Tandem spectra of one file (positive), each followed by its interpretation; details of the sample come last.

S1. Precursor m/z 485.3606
485.3584(63.33) (C26H49N2O6+ precursor); 302.2007(16.77); 184.1718(4.51);
123.1182(5.54); 103.0956(6.82); 102.0914(100.00) (C5H12NO+);
84.0814(5.16) (C5H10N+ tetrahydropyridinium (piperidine type))
-> [M+H]+ of C26H48N2O6, probably CC1(C)CC(OC(=O)CCC(=O)OC2CC(C)(C)N(CCO)C(C)(C)C2)CC(C)(C)N1CCO. Likely class: Piperidines. Retention 95 s.
Ranked candidates for C26H48N2O6 [M+H]+: CC1(C)CC(OC(=O)CCC(=O)OC2CC(C)(C)N(CCO)C(C)(C)C2)CC(C)(C)N1CCO, p=72%; CCON1C(C)(C)CC(OC(=O)CCC(=O)OC2CC(C)(C)N(OCC)C(C)(C)C2)CC1(C)C, p=4%; something else, p=24%

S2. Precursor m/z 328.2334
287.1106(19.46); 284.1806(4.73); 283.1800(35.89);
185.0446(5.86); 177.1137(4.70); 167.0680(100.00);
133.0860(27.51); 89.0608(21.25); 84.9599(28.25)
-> Ion formula probably C14H34NO7+. A better scan would help confirm this. Much of the strong signal is not assigned to this ion. Retention 90 s.

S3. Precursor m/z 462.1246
282.0603(27.56) (C12H12NO7+); 209.0642(13.67); 208.0606(100.00) (C10H10NO4+)
-> Ion formula probably C18H24NO13+. Retention 83 s.

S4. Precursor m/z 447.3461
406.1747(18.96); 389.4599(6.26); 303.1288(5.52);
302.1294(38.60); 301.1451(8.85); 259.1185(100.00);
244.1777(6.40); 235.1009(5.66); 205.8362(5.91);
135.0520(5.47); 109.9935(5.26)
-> Ion formula probably C28H47O4+. A better scan would help confirm this. Much of the strong signal is not assigned to this ion. Retention 97 s.

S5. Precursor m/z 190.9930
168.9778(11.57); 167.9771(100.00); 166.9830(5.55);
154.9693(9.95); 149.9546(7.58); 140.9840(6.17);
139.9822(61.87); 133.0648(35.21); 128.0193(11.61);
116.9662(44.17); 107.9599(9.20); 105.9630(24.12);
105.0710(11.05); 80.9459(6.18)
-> Likely inorganic or metal-containing ion. Retention 84 s.

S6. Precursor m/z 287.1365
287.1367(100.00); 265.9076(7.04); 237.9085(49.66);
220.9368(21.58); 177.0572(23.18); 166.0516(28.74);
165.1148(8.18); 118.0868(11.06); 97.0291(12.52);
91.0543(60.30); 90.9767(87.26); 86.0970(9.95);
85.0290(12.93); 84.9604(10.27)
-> Ion formula probably C14H20N2NaO3+. A better scan would help confirm this. Retention 101 s.

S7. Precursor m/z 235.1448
235.1473(15.67); 219.1227(4.02); 218.1182(15.73) (C13H16NO2+ (loss of NH3));
213.9230(9.17); 196.0629(4.79); 179.1087(7.06);
177.0550(18.26); 148.0474(10.30); 147.0442(100.00) (C9H7O2+ coumaroyl acylium);
120.0809(38.70) (C8H10N+); 89.1073(8.84) (C4H13N2+ (*NCCCCN)); 84.9603(4.01)
-> [M+H]+ of C13H18N2O2, probably Coumaroyl putrescin, NCCCCNC(=O)C=Cc1ccc(O)cc1. Likely class: Cinnamic acids and derivatives. Retention 86 s.
Ranked candidates for C13H18N2O2 [M+H]+: Coumaroyl putrescin, NCCCCNC(=O)C=Cc1ccc(O)cc1, p=86%; something else, p=14%

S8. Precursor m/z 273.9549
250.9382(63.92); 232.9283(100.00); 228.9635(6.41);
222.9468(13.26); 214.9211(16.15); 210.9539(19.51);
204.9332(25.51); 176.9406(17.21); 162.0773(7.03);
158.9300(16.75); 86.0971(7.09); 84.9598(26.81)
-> Likely inorganic or metal-containing ion. Retention 83 s.

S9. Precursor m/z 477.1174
316.0732(6.10); 315.0641(28.98) (C12H15N2O6S+); 297.0538(7.80) (C12H13N2O5S+);
227.0205(12.59); 226.0172(100.00) (C9H8NO4S+); 180.0318(12.98);
180.0146(4.75) (C4H6NO7+); 170.0272(9.08) (C7H8NO2S+); 124.0408(5.78);
109.0536(4.90)
-> Likely formula C18H24N2O11S ([M+H]+, ion C18H25N2O11S+). Retention 91 s.

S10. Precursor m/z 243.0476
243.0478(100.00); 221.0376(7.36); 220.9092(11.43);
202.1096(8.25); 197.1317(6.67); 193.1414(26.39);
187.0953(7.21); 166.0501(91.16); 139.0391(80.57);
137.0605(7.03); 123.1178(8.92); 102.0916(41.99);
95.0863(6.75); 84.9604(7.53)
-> Ion formula probably C8H12NaO7+. Another ion of the same compound would help confirm this. Retention 86 s.

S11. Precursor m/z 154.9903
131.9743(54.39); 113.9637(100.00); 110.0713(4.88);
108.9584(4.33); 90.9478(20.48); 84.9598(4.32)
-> Likely inorganic or metal-containing ion. Retention 96 s.

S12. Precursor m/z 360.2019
360.2018(48.63) (C17H30NO7+ precursor); 199.0598(30.13) (C9H11O5+); 183.0289(68.65) (C8H7O5+);
181.0517(7.83); 163.0412(7.59); 155.0703(29.15) (C8H11O3+);
145.0515(10.39) (C9H7NO+•); 140.0470(25.42) (C7H8O3+•); 127.0406(10.21);
123.1169(22.03) (C9H15+); 123.0454(7.89); 102.0914(100.00) (C5H12NO+);
85.0285(23.02) (C4H5O2+); 81.0708(7.76) (C6H9+)
-> Ion formula probably C17H30NO7+. A better scan would help confirm this. Retention 83 s.

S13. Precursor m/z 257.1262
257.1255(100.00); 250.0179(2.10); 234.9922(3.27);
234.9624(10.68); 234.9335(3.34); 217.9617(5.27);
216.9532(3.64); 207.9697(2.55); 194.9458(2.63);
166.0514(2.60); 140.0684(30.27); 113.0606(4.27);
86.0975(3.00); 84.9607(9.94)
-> Ion formula C13H18N2NaO2+; adduct and structure open. Another ion of the same compound would help confirm this. Retention 84 s.

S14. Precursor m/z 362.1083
335.1021(5.08); 232.9320(4.00); 184.0349(11.99);
183.0288(100.00) (C8H7O5+); 165.0208(12.67); 149.0253(11.38);
145.0514(13.06); 127.0405(11.41); 97.0295(10.69);
85.0285(32.57) (C4H5O2+)
-> Likely formula C14H16O10 ([M+NH4]+, ion C14H20NO10+). Retention 85 s.
Ranked candidates for C14H16O10 [M+NH4]+: O=C(O)c1cc(OC2OC(CO)C(O)C(O)C2O)cc(C(=O)O)c1, p=30%; something else, p=70%

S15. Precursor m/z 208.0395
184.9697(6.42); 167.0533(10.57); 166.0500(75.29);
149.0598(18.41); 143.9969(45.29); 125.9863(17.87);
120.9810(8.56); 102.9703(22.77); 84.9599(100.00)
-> Likely calcium adduct ion: CaC7H10N3O2+. A better scan would help confirm this. Retention 98 s.

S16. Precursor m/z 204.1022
204.1021(100.00) (C12H14NO2+ precursor); 148.0476(8.73); 147.0442(72.27) (C9H7O2+ (loss of C3H7N));
139.9822(4.74)
-> Ion formula probably C12H14NO2+. Retention 92 s.

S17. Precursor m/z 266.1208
205.1054(16.70); 204.1021(100.00) (C12H14NO2+ (loss of C2H6S)); 148.0475(6.02);
147.0441(51.32) (C9H7O2+)
-> Likely formula C14H20NO2S ([M]+, ion C14H20NO2S+). Retention 84 s.
Ranked candidates for C14H20NO2S [M]+: C[S+](C)CCCNC(=O)C=Cc1ccc(O)cc1 (in silico), p=24%; something else, p=76%

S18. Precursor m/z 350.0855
350.0849(100.00) (C14H17NNaO8+ precursor); 303.0779(0.98); 204.1031(1.15);
189.0539(1.02) (C11H9O3+); 189.0370(1.22); 188.0318(11.99) (C8H7NNaO3+);
187.0385(1.25) (C11H7O3+); 185.0423(9.62) (C6H10NaO5+); 153.0913(5.44) (C9H13O2+);
153.0563(1.64); 135.0813(1.07) (C9H11O+); 129.1400(2.68);
112.1132(1.48); 90.9772(2.50)
-> Ion formula probably C14H17NNaO8+. Retention 100 s.

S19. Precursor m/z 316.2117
316.2113(100.00) (C16H30NO5+ precursor); 217.1268(11.67); 216.1233(86.87) (C10H18NO4+);
188.1280(4.89) (C9H18NO3+); 176.0919(20.18) (C7H14NO4+); 159.0654(21.94) (C7H11O4+);
139.0394(4.75) (C7H7O3+); 137.0596(7.70) (C8H9O2+); 123.1183(4.54);
115.0402(4.91); 102.0915(5.91) (C5H12NO+); 99.0450(4.43) (C5H7O2+);
85.0649(5.02) (C5H9O+); 84.0809(4.90) (C5H10N+)
-> [M+H]+ of C16H29NO5; best candidate, uncertain: COC(=O)CCC(=O)OCCN1C(C)(C)CC(O)CC1(C)C. Retention 88 s.
Ranked candidates for C16H29NO5 [M+H]+: COC(=O)CCC(=O)OCCN1C(C)(C)CC(O)CC1(C)C, p=64%; C=C(CC(=O)OC)OOCCN1C(C)(C)CC(O)CC1(C)C, p=6%; COC(=O)CCC(=O)OCCN1C(C)(C)CCC(O)C1(C)C, p=3%; something else, p=27%

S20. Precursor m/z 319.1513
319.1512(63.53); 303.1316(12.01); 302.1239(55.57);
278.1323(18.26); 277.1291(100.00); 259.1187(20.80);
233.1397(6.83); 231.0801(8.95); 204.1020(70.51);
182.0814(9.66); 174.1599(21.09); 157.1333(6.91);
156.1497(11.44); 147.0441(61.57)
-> Neutral losses: NH3 to 302.1239. Formula candidates: C14H19N6O3+ (score 0.69, explains 71%). Top candidate: [M+H]+ of C14H18N6O3. Under C14H19N6O3+: fragments: 302.1239 C14H16N5O3+, 277.1291 C13H17N4O3+, 259.1187 C13H15N4O2+, 233.1397 C12H17N4O+, 182.0814 C9H12NO3+, 147.0441 C9H7O2+. Retention 100 s.

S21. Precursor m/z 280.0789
280.0786(100.00) (C11H15NNaO6+ precursor); 249.0574(6.30); 248.0529(30.27) (C10H11NNaO5+ (loss of CH4O));
218.0424(15.23) (C9H9NNaO4+ (loss of C2H6O2)); 216.0268(4.94); 192.0636(7.37) (C8H11NNaO3+ (loss of C3H4O3));
189.0391(3.45) (C7H9O6+ (loss of C4H6NNa)); 188.0320(30.37) (C8H7NNaO3+ (loss of C3H8O3)); 173.0087(6.37) (C6H5O6+);
162.0544(4.09) (C9H8NO2+); 161.0447(6.41) (C6H9O5+); 160.0372(6.56) (C7H7NNaO2+);
83.0105(13.56) (C2H4NaO2+); 75.0443(5.66) (C3H7O2+)
-> Ion formula probably C11H15NNaO6+. A better scan would help confirm this. Retention 94 s.

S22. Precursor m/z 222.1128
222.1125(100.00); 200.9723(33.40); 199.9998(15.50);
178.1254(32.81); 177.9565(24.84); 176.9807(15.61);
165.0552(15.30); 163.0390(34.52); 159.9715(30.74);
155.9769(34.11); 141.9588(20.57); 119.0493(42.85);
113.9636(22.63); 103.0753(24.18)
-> Ion formula C12H16NO3+; adduct and structure open. Retention 86 s.

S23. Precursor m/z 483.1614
327.0669(11.27) (C9H15N2O11+); 299.0707(11.15); 290.1013(29.22) (C15H16NO5+);
271.0757(13.02) (C19H11O2+); 258.0758(50.20) (C14H12NO4+); 238.0713(28.15) (C11H12NO5+);
230.0817(25.63) (C13H12NO3+); 224.0591(10.95) (C13H8N2O2+•); 196.0633(38.40) (C12H8N2O+•);
166.0500(54.59) (C8H8NO3+); 152.0722(12.87); 140.0683(23.23);
138.0550(100.00) (C7H8NO2+); 110.0612(25.22)
-> Ion formula probably C21H27N2O11+. Retention 101 s.

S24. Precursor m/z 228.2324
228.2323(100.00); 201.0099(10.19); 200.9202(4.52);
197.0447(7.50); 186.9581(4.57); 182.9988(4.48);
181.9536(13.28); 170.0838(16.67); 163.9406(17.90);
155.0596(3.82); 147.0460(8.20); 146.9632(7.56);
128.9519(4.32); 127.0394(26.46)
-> Ion formula probably C14H30NO+. A better scan would help confirm this. Retention 93 s.

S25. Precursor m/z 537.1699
281.0827(19.62); 280.0788(100.00) (C11H15NNaO6+); 280.0501(5.60) (C5H14NO12+);
248.0574(12.62) (C15H8N2O2+•); 188.0341(7.64) (C10H6NO3+)
-> Ion formula probably C22H30N2NaO12+. Retention 95 s.

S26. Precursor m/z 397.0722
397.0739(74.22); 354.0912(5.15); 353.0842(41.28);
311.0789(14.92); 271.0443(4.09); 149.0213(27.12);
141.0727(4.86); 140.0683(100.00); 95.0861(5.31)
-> Likely formula C15H18O11 ([M+Na]+, ion C15H18NaO11+). Retention 94 s.

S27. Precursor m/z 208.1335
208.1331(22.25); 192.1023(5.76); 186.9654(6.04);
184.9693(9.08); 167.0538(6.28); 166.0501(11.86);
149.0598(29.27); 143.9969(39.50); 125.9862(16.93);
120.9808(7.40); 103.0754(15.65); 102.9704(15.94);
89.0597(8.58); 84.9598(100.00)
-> Ion formula probably C12H18NO2+. Much of the strong signal is not assigned to this ion. Retention 82 s.

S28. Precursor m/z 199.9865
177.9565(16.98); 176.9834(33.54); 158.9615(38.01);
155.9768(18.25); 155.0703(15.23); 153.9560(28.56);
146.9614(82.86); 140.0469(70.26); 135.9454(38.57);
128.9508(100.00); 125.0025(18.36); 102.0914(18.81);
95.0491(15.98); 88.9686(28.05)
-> Likely inorganic or metal-containing ion. Retention 83 s.

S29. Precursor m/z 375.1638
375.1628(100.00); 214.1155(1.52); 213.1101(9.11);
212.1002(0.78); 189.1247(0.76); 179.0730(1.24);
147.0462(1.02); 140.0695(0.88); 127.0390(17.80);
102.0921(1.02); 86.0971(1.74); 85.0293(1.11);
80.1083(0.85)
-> Neutral losses: C6H10O5 to 213.1101. Fragments with one fitting formula: 127.0390 C6H7O3+, 86.0971 C5H12N+. Retention 89 s.

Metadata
Organism: Zea mays
Mass spectrometer: Q-Exactive
Preparation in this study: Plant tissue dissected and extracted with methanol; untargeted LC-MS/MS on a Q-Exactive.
Extract: methanol
Treatment: untreated control
Material: corn plant tissue
Data set: Corn-Bacillus Interaction V
Repository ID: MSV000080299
